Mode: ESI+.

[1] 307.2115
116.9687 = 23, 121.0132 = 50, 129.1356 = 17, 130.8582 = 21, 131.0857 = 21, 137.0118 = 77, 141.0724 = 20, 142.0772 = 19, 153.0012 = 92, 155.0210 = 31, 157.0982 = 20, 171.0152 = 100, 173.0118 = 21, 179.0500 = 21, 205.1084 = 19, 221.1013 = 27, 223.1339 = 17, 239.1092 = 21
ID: No confident formula. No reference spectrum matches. RT = 37 s

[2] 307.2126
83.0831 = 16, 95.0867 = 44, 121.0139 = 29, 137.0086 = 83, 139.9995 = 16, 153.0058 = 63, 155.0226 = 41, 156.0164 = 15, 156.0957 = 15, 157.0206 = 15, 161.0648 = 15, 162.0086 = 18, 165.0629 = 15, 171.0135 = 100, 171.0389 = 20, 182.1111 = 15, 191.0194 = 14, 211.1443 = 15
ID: No confident formula. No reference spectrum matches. RT = 70 s

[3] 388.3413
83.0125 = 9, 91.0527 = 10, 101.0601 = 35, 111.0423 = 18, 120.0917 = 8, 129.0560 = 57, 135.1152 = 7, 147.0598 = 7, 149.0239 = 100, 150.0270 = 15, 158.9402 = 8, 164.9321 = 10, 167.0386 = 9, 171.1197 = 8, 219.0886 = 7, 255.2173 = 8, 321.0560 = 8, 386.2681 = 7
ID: Small ions: 101.0601 C5H9O2+, 83.0125 C4H3O2+. No confident formula. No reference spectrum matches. RT = 80 s

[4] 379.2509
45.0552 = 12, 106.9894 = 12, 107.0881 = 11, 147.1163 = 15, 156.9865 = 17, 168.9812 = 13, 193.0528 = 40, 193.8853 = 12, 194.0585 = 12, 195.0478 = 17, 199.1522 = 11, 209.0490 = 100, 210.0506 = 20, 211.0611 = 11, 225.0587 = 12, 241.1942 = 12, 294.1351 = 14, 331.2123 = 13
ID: Small ions: 147.1163 C11H15+. No confident formula. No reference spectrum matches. RT = 115 s

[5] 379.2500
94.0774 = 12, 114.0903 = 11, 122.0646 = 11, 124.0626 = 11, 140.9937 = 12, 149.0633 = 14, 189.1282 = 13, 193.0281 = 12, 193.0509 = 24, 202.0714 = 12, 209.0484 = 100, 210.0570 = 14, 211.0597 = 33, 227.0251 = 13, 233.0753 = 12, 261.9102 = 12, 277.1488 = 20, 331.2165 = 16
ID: No confident formula. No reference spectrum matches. RT = 154 s

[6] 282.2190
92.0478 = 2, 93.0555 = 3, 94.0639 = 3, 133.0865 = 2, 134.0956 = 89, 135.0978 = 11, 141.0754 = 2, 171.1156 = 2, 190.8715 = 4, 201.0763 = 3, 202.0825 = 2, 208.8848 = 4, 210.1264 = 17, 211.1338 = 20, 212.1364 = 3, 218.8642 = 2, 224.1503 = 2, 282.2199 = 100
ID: Small ions: 134.0956 C9H12N+. Ranked ion formulas (unconfirmed): C13H33NO3P+, score 0.23. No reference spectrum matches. RT = 503 s

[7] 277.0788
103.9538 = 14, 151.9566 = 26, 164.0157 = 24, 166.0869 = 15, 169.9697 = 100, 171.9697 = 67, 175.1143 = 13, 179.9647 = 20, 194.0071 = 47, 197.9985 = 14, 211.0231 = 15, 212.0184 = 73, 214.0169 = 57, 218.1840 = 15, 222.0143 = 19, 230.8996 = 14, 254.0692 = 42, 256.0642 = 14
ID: Small ions: 166.0869 C9H12NO2+. No confident formula. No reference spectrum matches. RT = 615 s

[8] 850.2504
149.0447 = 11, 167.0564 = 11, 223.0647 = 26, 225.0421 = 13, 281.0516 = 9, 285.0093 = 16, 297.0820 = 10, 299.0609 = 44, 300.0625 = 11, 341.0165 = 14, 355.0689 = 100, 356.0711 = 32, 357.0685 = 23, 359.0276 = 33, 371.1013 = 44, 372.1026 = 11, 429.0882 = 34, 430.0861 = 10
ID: Likely siloxane background ion. (p = 0.95). RT = 626 s

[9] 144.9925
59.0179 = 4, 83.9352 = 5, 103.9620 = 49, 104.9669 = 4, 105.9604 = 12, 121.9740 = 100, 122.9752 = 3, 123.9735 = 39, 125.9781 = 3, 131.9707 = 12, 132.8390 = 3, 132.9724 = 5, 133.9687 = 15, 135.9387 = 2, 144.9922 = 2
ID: Likely inorganic or metal-containing ion. (p = 0.80). RT = 673 s

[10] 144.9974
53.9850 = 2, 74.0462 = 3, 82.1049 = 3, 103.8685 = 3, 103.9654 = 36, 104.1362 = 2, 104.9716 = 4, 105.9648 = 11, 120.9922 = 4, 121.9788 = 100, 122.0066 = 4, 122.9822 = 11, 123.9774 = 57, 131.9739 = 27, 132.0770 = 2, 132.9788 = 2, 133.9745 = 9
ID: Likely inorganic or metal-containing ion. (p = 0.80). RT = 674 s

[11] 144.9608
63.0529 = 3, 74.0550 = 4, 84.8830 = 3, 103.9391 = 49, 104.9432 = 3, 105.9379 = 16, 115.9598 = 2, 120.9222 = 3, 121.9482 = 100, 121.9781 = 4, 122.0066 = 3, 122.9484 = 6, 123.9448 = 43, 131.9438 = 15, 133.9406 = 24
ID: Likely inorganic or metal-containing ion. (p = 0.80). RT = 737 s

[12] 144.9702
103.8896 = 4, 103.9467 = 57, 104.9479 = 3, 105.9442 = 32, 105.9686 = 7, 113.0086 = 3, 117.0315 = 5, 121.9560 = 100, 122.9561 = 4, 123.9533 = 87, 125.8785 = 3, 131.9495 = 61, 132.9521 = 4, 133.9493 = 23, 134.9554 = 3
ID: Likely inorganic or metal-containing ion. (p = 0.80). RT = 738 s

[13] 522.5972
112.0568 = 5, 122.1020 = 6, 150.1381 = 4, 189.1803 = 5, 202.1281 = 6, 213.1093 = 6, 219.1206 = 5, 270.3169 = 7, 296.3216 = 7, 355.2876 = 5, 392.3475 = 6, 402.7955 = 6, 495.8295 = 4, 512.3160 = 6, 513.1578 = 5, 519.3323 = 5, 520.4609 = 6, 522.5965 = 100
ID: The ion is C36H76N+. RT = 839 s

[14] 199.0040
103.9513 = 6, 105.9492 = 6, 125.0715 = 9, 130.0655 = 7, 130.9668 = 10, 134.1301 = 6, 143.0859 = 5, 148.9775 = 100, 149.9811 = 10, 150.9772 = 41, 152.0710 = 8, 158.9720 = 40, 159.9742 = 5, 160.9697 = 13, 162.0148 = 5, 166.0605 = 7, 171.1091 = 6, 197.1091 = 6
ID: Likely inorganic or metal-containing ion. (p = 0.80). RT = 840 s

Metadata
Acquired on: maXis
Method: maXis, positive mode
Run type: blank
Dataset: 137 Standards maXis No Background Positive
MassIVE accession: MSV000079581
